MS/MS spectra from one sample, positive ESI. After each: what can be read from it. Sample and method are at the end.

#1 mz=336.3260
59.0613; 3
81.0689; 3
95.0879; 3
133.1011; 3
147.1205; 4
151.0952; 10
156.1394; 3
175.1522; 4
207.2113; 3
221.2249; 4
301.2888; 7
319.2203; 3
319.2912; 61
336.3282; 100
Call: Neutral losses: H2O + NH3 to 301.2888. Small ions: 133.1011 C10H13+. Retention 1.9 min.

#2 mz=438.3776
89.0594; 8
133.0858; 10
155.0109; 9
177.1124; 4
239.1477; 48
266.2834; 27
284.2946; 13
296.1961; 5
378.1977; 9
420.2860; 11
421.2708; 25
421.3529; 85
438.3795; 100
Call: Ion C23H52NO6+, likely [M+NH4]+ of C23H48O6; structure open. This scan alone may not settle the call. Retention 2.2 min.
Peak formulas, by exact mass: 438.3795 = C23H52NO6+ (precursor); 421.3529 = C23H49O6+; 239.1477 = C10H23O6+
Chance of each structure for C23H48O6 [M+NH4]+: 2-[2-[2-[2-(2-tridecoxyethoxy)ethoxy]ethoxy]ethoxy]ethanol, CCCCCCCCCCCCCOCCOCCOCCOCCOCCO 30%; not listed 70%

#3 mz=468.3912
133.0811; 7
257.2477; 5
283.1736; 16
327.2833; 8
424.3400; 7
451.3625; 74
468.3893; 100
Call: Ion C24H54NO7+, likely [M+NH4]+ of C24H50O7; structure open. This scan alone may not settle the call. Retention 1.8 min.
Peak formulas, by exact mass: 468.3893 = C24H54NO7+ (precursor); 451.3625 = C24H51O7+; 283.1736 = C12H27O7+; 257.2477 = C16H33O2+
Chance of each structure for C24H50O7 [M+NH4]+: Hexaethylene glycol monododecyl ether, CCCCCCCCCCCCOCCOCCOCCOCCOCCOCCO 47%; not listed 53%

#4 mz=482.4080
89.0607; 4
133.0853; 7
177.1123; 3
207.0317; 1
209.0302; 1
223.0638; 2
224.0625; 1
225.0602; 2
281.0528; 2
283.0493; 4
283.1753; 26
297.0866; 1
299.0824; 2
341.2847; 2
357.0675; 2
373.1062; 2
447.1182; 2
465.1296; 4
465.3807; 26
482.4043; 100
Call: Ion C25H56NO7+, likely [M+NH4]+ of C25H52O7; structure open. Retention 2.1 min.
Peak formulas, by exact mass: 482.4043 = C25H56NO7+ (precursor); 465.3807 = C25H53O7+; 283.1753 = C12H27O7+
Chance of each structure for C25H52O7 [M+NH4]+: CCCCCCCCCCCCCOCCOCCOCCOCCOCCOCCO 22%; CCCCCCCCCCCC(C)OCCOCCOCCOCCOCCOCCO (in silico) 10%; not listed 68%

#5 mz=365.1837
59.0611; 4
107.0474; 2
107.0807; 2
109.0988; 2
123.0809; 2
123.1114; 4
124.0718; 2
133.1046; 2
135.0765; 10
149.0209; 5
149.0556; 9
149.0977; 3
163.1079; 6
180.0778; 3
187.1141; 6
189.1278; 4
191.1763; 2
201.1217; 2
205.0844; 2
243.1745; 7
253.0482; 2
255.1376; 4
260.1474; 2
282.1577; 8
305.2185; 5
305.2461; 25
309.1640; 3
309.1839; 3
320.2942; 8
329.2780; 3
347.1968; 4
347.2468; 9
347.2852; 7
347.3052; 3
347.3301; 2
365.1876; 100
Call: Small ions: 123.0809 C8H11O+, 107.0807 C3H11N2O2+, 59.0611 C2H7N2+. Retention 1.9 min.

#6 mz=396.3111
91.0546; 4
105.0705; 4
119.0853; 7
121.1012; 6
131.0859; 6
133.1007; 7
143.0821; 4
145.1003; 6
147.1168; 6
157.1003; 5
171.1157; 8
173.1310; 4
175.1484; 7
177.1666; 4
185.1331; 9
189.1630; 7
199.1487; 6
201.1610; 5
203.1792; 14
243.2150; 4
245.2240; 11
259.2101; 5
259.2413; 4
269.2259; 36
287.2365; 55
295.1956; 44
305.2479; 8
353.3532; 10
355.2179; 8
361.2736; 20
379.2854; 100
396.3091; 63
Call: A weak lead: MG 20:4, C23H38O4, [M+NH4]+. Retention 2.2 min.
Peak formulas, by exact mass: 396.3091 = C23H42NO4+ (precursor); 379.2854 = C23H39O4+; 361.2736 = C23H37O3+; 305.2479 = C20H33O2+; 287.2365 = C20H31O+; 269.2259 = C20H29+; 259.2413 = C19H31+; 203.1792 = C15H23+; 199.1487 = C15H19+; 189.1630 = C14H21+; 185.1331 = C14H17+; 175.1484 = C13H19+; 171.1157 = C13H15+; 157.1003 = C12H13+; 147.1168 = C11H15+; 145.1003 = C11H13+; 133.1007 = C10H13+; 131.0859 = C10H11+; 121.1012 = C9H13+; 119.0853 = C9H11+; 105.0705 = C8H9+; 91.0546 = C7H7+

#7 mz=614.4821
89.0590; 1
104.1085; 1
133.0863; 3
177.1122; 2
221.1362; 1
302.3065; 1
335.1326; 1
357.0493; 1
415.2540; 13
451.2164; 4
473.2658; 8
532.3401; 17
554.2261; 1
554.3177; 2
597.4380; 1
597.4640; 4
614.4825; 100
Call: Ion formula probably C31H68NO10+. This scan alone may not settle the call. Retention 1.9 min.

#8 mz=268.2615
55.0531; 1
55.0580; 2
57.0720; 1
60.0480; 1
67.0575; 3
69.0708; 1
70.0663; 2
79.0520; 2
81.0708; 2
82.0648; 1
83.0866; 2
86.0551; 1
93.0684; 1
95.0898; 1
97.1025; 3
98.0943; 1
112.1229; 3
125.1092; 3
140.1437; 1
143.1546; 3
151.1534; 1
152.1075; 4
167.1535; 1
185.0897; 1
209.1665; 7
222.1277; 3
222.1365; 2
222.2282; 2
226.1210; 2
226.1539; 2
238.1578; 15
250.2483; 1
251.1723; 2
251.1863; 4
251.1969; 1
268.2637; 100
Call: Small ions: 82.0648 C5H8N+. Retention 2.0 min.

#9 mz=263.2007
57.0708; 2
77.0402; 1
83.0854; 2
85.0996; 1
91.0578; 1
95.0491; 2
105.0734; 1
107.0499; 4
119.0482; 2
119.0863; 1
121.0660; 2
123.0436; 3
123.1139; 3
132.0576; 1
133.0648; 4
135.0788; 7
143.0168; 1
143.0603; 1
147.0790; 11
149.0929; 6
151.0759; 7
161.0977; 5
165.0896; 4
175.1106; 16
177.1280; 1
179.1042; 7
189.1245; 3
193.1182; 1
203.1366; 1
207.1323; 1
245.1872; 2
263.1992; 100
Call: Ion formula C17H27O2+; adduct and structure open. This scan alone may not settle the call. Retention 1.8 min.

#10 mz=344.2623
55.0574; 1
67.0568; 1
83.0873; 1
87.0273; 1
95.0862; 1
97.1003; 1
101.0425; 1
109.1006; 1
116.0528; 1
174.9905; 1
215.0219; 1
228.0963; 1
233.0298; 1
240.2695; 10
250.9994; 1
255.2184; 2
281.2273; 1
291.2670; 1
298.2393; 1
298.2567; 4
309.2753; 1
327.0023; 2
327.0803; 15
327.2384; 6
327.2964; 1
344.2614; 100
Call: Ion C19H38NO2S+, likely [M+H]+ of C19H37NO2S; structure open. Retention 1.8 min.

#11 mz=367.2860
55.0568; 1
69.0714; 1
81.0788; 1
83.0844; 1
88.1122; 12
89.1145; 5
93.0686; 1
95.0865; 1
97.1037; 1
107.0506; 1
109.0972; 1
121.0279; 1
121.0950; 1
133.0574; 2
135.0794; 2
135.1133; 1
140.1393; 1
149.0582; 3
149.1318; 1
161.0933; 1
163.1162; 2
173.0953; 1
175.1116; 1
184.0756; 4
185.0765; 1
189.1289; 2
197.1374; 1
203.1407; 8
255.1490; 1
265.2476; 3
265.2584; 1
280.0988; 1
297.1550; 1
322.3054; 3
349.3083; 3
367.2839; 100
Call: Small ions: 149.1318 C11H17+, 88.1122 C5H14N+. Retention 1.9 min.

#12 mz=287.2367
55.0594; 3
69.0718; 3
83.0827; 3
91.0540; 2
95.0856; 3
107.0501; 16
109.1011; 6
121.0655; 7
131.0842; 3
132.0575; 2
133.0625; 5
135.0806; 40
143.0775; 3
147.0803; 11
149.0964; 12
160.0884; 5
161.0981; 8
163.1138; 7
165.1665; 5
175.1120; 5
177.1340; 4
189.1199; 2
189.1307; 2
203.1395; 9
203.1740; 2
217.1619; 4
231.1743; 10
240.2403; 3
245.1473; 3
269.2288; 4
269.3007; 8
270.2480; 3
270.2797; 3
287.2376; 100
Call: Ion formula probably C20H31O+. This scan alone may not settle the call. Retention 2.2 min.
Peak formulas, by exact mass: 287.2376 = C20H31O+ (precursor); 231.1743 = C16H23O+; 175.1120 = C12H15O+; 160.0884 = C11H12O+•; 149.0964 = C10H13O+; 147.0803 = C10H11O+; 135.0806 = C9H11O+; 121.0655 = C8H9O+; 109.1011 = C8H13+; 95.0856 = C7H11+; 91.0540 = C7H7+
Chance of each structure for C20H30O [M+H]+: 14-Isopropylpodocarpa-8,11,13-trien-13-ol, CC(C)c1c(O)ccc2c1CCC1C(C)(C)CCCC21C 18%; Ferruginol, CC(C)c1cc2c(cc1O)C1(C)CCCC(C)(C)C1CC2 13%; 11-oxomiltiradiene, CC(C)C1=CC(=O)C2=C(CCC3C(C)(C)CCCC23C)C1 3%; CCCc1c(O)ccc2c1CCC1C(C)(C)CCCC21C 3%; not listed 63%

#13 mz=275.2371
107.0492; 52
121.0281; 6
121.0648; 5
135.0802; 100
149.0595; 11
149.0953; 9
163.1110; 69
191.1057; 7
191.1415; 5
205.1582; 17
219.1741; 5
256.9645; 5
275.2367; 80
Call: Formula candidates: C19H31O+ (score 0.76, explains 65%). If C19H31O+: main product ions: 219.1741 C15H23O+, 205.1582 C14H21O+, 163.1110 C11H15O+, 149.0953 C10H13O+, 135.0802 C9H11O+, 121.0648 C8H9O+, 107.0492 C7H7O+. Retention 2.2 min.

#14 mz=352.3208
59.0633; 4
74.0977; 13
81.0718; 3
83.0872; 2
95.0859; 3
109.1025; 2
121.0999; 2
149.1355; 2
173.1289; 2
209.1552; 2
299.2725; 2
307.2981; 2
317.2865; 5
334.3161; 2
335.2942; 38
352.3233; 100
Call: Neutral losses: NH3 to 335.2942. Small ions: 95.0859 C7H11+. Retention 2.2 min.

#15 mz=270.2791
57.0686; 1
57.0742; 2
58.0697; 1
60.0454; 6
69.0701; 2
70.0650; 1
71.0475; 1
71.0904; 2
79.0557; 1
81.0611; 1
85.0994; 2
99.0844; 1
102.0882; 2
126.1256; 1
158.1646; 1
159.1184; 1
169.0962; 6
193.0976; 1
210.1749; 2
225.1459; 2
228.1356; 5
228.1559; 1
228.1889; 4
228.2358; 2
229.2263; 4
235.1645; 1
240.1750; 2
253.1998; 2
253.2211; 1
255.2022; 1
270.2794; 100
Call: Ion formula probably C17H36NO+. This scan alone may not settle the call. Retention 1.9 min.

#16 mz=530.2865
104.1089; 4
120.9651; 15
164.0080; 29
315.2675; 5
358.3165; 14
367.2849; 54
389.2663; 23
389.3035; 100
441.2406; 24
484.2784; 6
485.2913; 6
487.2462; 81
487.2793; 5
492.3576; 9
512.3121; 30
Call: Ion C24H46NNaO8P+, likely [M+Na]+ of C24H46NO8P; structure open. Retention 1.9 min.
Peak formulas, by exact mass: 487.2793 = C23H45NaO7P+; 484.2784 = C23H44NNaO6P+; 441.2406 = C23H38O6P+; 389.3035 = C23H42NaO3+; 389.2663 = C22H38NaO4+; 367.2849 = C22H39O4+; 315.2675 = C22H35O+; 164.0080 = C2H8NNaO4P+

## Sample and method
Sample origin: Mus musculus
Sample metadata: time: 24 weeks of age; material: dorsal root ganglia; treatment: high-fat diet plus streptozotocin, diet reversed to control; strain: C57BL/6
Dataset: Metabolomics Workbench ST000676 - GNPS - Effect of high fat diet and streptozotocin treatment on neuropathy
